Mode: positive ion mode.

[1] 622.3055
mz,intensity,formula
81.0705,565,C6H9+
95.0860,502,C7H11+
105.0702,485,C8H9+
107.0859,578,C8H11+
109.1016,352,C8H13+
119.0857,900,C9H11+
121.1012,267,C9H13+
133.1012,457,C10H13+
135.1169,443,C10H15+
147.1168,535,C11H15+
161.1324,689,C12H17+
189.1637,999,C14H21+
203.1794,737,C15H23+
217.1584,264,C15H21O+
What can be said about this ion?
Ion formula probably C28H48NO14+. Confidence 0.58. Eluted at 4.3 min.

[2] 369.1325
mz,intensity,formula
95.0497,42,C6H7O+
119.0856,47,C9H11+
131.0488,33,
131.0856,24,
135.0805,22,
159.0440,402,C10H7O2+
179.0705,27,
191.0702,999,C11H11O3+
369.1310,250,precursor
What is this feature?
Likely formula C21H20O6 ([M+H]+, ion C21H21O6+). Confidence 0.72. Eluted at 4.7 min.

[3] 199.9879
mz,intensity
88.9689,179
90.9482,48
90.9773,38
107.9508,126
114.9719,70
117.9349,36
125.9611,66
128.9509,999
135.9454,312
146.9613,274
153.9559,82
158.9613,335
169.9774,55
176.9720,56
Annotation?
Reads as inorganic or metal-containing ion. Confidence 0.80. Eluted at 5.3 min.

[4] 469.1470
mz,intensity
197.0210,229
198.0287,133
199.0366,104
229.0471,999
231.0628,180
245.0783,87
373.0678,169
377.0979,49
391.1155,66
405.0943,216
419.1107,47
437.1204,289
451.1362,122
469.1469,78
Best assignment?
Tentative formulas, best first: C23H26NaO9+, score 0.79. If right, neutral C23H26O9, [M+Na]+. Under C23H26NaO9+: peaks explained: 451.1362 C23H24NaO8+, 437.1204 C22H22NaO8+, 391.1155 C21H20NaO6+, 245.0783 C12H14NaO4+, 231.0628 C11H12NaO4+, 229.0471 C11H10NaO4+, 199.0366 C10H8NaO3+, 197.0210 C10H6NaO3+. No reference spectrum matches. Eluted at 5.1 min.

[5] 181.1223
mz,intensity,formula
93.0703,116,C7H9+ loss of C4H8O2
95.0860,66,C7H11+ loss of C4H6O2
107.0859,122,C8H11+ loss of C3H6O2
111.0443,52,C6H7O2+ loss of C5H10
116.9722,223,
121.0650,226,C8H9O+ loss of C3H8O
121.1013,64,C9H13+ loss of C2H4O2
135.1169,216,C10H15+ loss of CH2O2
139.9879,102,
140.0681,90,
145.1012,60,C11H13+ loss of 2 H2O
149.0597,154,
163.1117,204,C11H15O+ loss of H2O
181.1222,999,precursor
Identity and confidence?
Likely Dihydroactinidiolide, CC1(C)CCCC2(C)OC(=O)C=C12 (C11H16O2, [M+H]+). Confidence 0.88. Eluted at 4.7 min.
Ranked candidates for C11H16O2 [M+H]+: Dihydroactinidiolide, CC1(C)CCCC2(C)OC(=O)C=C12, p=0.88; none of these, p=0.12

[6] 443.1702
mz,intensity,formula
161.0598,172,C10H9O2+
165.0914,57,C10H13O2+
189.0546,406,C11H9O3+
191.0706,84,C11H11O3+
193.0855,114,C11H13O3+
221.0808,999,C12H13O4+
287.0688,68,
315.0659,49,
319.0962,149,
347.0913,259,C21H15O5+ loss of C3H12O3
351.1226,94,C21H19O5+ loss of C3H8O3
379.1178,116,C22H19O6+ loss of C2H8O2
411.1433,77,C23H23O7+ loss of CH4O
443.1644,58,
What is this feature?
Ion formula probably C24H27O8+. Confidence 0.66. Eluted at 5.3 min.

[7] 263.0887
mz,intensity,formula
199.0365,511,
203.0679,92,C10H12NaO3+ loss of C2H4O2
213.0522,103,
231.0627,999,C11H12NaO4+ loss of CH4O
245.0783,83,C12H14NaO4+ loss of H2O
263.0890,180,precursor
What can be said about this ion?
Ion formula probably C12H16NaO5+. Possibly formed in the source. Confidence 0.87. Eluted at 3.8 min.

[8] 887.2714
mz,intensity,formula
197.0211,171,C10H6NaO3+
198.0286,121,C10H7NaO3+•
199.0365,105,C10H8NaO3+
202.0606,24,
229.0471,999,C11H10NaO4+
231.0626,187,C11H12NaO4+
247.0585,26,
373.0684,157,C20H14NaO6+
377.0993,97,C20H18NaO6+
405.0941,271,C21H18NaO7+
409.1266,23,
423.1056,123,C21H20NaO8+
437.1205,821,C22H22NaO8+
455.1311,785,C22H24NaO9+
Annotation?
Ion formula probably C44H48NaO18+. Confidence 0.70. Eluted at 4.3 min.

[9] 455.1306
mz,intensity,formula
197.0210,234,C10H6NaO3+
198.0287,235,C10H7NaO3+•
199.0366,131,C10H8NaO3+
229.0471,999,C11H10NaO4+
231.0627,227,C11H12NaO4+
247.0578,65,C11H12NaO5+
345.0729,46,
373.0681,249,
377.0994,143,C20H18NaO6+ loss of C2H6O3
405.0942,330,
409.1255,60,C21H22NaO7+ loss of CH2O2
423.1048,274,C21H20NaO8+ loss of CH4O
437.1204,409,C22H22NaO8+ loss of H2O
455.1312,222,precursor
Annotation?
Ion formula probably C22H24NaO9+. Confidence 0.66. Eluted at 4.1 min.

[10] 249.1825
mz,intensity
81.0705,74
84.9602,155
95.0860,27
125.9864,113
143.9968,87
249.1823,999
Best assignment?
The ion is C14H26NaO2+. This ion alone may not settle the call. Eluted at 5.5 min.

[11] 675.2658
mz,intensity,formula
204.0657,34,C11H10NO3+
497.1818,142,
511.1975,21,
528.1646,12,
555.1855,26,C27H29N3O10+•
556.1956,16,
557.2025,22,C30H29N4O7+
616.2166,17,C32H32N4O9+•
643.2393,79,C34H35N4O9+ loss of CH4O
644.2482,106,C34H36N4O9+•
645.2579,13,C34H37N4O9+ loss of CH2O
657.2556,110,C35H37N4O9+ loss of H2O
660.2442,34,C34H36N4O10+•
675.2660,999,precursor
What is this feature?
Ion formula probably C35H39N4O10+. Likely class: Tetrapyrroles and derivatives. A better scan would help confirm this. Confidence 0.72. Eluted at 4.4 min.

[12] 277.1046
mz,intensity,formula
81.0705,88,C6H9+
83.0497,179,C5H7O+
84.9603,118,
97.0653,203,C6H9O+
121.1015,72,C9H13+
127.0757,252,C7H11O2+
163.0392,102,C9H7O3+
212.9464,363,
215.0697,121,
230.9560,265,
231.1015,59,
245.0782,281,C12H14NaO4+ loss of CH4O
259.0959,91,
277.1052,999,precursor
Best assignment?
Ion formula probably C13H18NaO5+. A better scan would help confirm this. Confidence 0.79. Eluted at 4.5 min.

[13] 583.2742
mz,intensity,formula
81.0705,20,C6H9+
137.0601,16,C8H9O2+
145.0284,55,C9H5O2+
146.0320,21,
177.0545,156,C10H9O3+
178.0579,87,
201.0370,68,C6H10NaO6+
203.0527,75,C6H12NaO6+
403.2096,56,C21H32NaO6+
405.2249,276,C21H34NaO6+
407.2403,224,C21H36NaO6+
421.2186,16,
423.2348,59,C21H36NaO7+
583.2726,999,precursor
What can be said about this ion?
Ion formula probably C27H44NaO12+. A better scan would help confirm this. Confidence 0.69. Eluted at 3.9 min.

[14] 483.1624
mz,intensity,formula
213.0521,134,C11H10NaO3+
217.0834,291,C11H14NaO3+
229.0471,36,
245.0782,999,C12H14NaO4+
391.1147,25,
395.1463,21,
419.1100,31,
423.1411,51,C22H24NaO7+ loss of C2H4O2
451.1359,275,C23H24NaO8+ loss of CH4O
483.1621,36,precursor
What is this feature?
Ion formula probably C24H28NaO9+. Confidence 0.62. Eluted at 5.3 min.
Ranked candidates for C24H28O9 [M+Na]+: COC(=O)C=CC1=CC2C(=O)C(OC)(OC)C1C(C(=O)OC)C2c1ccc(OC)c(OC)c1, p=0.36; none of these, p=0.64

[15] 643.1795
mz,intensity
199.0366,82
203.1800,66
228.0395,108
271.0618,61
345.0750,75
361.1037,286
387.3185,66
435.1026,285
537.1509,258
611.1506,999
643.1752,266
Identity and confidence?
Ion formula probably C33H32NaO12+. A better scan would help confirm this. Eluted at 4.8 min.

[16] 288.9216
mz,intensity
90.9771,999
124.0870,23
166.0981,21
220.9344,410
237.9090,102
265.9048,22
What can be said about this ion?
Reads as inorganic or metal-containing ion. Confidence 0.80. Eluted at 5.4 min.

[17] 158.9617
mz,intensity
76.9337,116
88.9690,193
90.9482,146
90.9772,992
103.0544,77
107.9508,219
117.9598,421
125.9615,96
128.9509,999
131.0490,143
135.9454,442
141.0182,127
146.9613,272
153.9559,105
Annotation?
Reads as inorganic or metal-containing ion. Confidence 0.80. Eluted at 5.5 min.

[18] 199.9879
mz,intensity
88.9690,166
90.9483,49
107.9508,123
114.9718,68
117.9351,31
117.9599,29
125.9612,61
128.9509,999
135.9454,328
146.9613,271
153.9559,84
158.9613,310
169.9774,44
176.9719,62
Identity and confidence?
Reads as inorganic or metal-containing ion. Confidence 0.80. Eluted at 4.9 min.

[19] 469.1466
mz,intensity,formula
198.0288,379,C10H7NaO3+•
199.0365,179,C10H8NaO3+
213.0520,155,C11H10NaO3+
217.0836,244,C11H14NaO3+
229.0470,342,C11H10NaO4+
231.0626,259,C11H12NaO4+
245.0783,864,C12H14NaO4+
391.1151,549,C21H20NaO6+ loss of C2H6O3
395.1466,260,C21H24NaO6+ loss of C2H2O3
419.1101,424,
423.1410,375,C22H24NaO7+ loss of CH2O2
437.1204,725,C22H22NaO8+ loss of CH4O
451.1360,999,C23H24NaO8+ loss of H2O
469.1463,374,precursor
Annotation?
Ion formula probably C23H26NaO9+. This ion alone may not settle the call. Confidence 0.82. Eluted at 4.7 min.

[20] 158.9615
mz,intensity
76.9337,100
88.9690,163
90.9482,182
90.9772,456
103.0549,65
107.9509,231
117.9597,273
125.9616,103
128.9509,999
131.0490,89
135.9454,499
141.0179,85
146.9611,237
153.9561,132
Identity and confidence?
Reads as inorganic or metal-containing ion. Confidence 0.80. Eluted at 4.8 min.

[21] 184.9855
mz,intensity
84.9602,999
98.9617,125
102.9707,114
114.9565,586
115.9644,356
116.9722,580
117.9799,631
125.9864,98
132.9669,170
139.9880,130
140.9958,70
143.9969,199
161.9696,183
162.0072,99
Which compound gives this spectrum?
Reads as inorganic or metal-containing ion. Confidence 0.80. Eluted at 5.0 min.

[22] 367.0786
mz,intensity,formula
107.0857,52,C8H11+
109.0042,46,
172.9733,46,
307.0585,102,C16H12NaO5+ loss of C2H4O2
307.0949,57,
309.6711,81,
323.0922,65,
335.0546,53,
335.0911,78,
339.0835,457,C17H16NaO6+ loss of CO
367.0782,999,precursor
What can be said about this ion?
Likely formula C18H16O7 ([M+Na]+, ion C18H16NaO7+). Confidence 0.86. Eluted at 4.9 min.

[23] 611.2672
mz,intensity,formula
107.0864,24,C8H11+
147.1167,20,C11H15+
169.0106,141,C5H6NaO5+
201.0367,110,C6H10NaO6+
203.0527,222,C6H12NaO6+
257.1516,26,C15H22NaO2+
287.1981,35,C17H28NaO2+
405.2258,32,C21H34NaO6+
407.2415,47,C21H36NaO6+
431.2045,138,C22H32NaO7+
433.2190,147,C22H34NaO7+
465.2448,124,
554.3770,20,
611.2675,999,precursor
Which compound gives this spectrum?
Likely formula C28H44O13 ([M+Na]+, ion C28H44NaO13+). Confidence 0.86. Eluted at 4.4 min.

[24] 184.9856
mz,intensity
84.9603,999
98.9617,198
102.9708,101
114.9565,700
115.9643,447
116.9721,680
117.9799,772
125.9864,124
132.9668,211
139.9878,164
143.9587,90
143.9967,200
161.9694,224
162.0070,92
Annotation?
Reads as inorganic or metal-containing ion. Confidence 0.80. Eluted at 5.6 min.

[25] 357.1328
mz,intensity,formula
90.9772,270,
109.1015,46,C8H13+
119.0495,162,C8H7O+
181.1009,143,C14H13+
209.0961,284,C15H13O+
220.9345,231,
221.0959,52,C16H13O+
237.0908,375,C16H13O2+
265.0858,432,C17H13O3+ loss of C3H8O3
288.9218,53,
293.0806,320,C18H13O4+ loss of C2H8O2
297.1111,168,
325.1069,999,C19H17O5+ loss of CH4O
343.1178,141,C19H19O6+ loss of CH2
Which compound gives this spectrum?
Likely formula C20H20O6 ([M+H]+, ion C20H21O6+). Confidence 0.85. Eluted at 4.6 min.

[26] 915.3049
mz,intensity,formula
197.0207,193,C10H6NaO3+
198.0287,82,
199.0362,109,C10H8NaO3+
229.0470,999,C11H10NaO4+
231.0626,151,C11H12NaO4+
373.0680,159,C20H14NaO6+
377.0994,68,C20H18NaO6+
391.1156,38,
395.1455,41,
405.0941,226,C21H18NaO7+
419.1093,57,
437.1205,733,C22H22NaO8+
451.1353,240,C32H19O3+
469.1469,620,C23H26NaO9+
What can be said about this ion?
Ion formula probably C46H52NaO18+. Confidence 0.80. Eluted at 4.8 min.

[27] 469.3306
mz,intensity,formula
95.0859,219,C7H11+
119.0857,230,C9H11+
133.1012,210,C10H13+
159.1167,301,C12H15+
177.1637,254,C13H21+
187.1480,354,C14H19+
189.1636,367,C14H21+
203.1430,218,C14H19O+
203.1793,321,C15H23+
217.1585,226,C15H21O+
393.3153,257,C28H41O+ loss of C2H4O3
405.3149,271,C29H41O+ loss of CH2O2 + H2O
437.1206,999,
469.3310,213,precursor
Annotation?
The ion is C30H45O4+. Likely class: Prenol lipids. Confidence 1.00. Eluted at 4.0 min.

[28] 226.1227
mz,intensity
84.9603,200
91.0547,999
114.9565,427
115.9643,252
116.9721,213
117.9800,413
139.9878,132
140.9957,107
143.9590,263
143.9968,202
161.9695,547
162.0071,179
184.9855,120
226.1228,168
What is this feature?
The ion is C15H16NO+. Some main peaks are unassigned, so the spectrum may be mixed. Eluted at 5.1 min.

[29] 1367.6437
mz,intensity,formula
83.0497,540,C5H7O+
85.0289,990,C4H5O2+
97.0288,603,C5H5O2+
111.0444,999,C6H7O2+
129.0547,543,C6H9O3+
187.1480,585,C14H19+
201.1637,439,C15H21+
203.1430,450,C14H19O+
225.0755,467,C11H13O5+
239.0908,244,
279.1071,263,C11H19O8+
293.1239,299,C12H21O8+
449.3064,263,C30H41O3+
467.3163,387,C30H43O4+
What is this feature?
Ion formula probably C64H103O31+. Confidence 0.86. Eluted at 3.8 min.

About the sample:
Organism: Stachytarpheta cayennensis
MS platform: Q Exactive
Material: plant
Latitude and longitude as deposited: 21.62 N, 158.02 W
Method: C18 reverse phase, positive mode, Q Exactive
Extract: methanol-water (4:1)
Dataset: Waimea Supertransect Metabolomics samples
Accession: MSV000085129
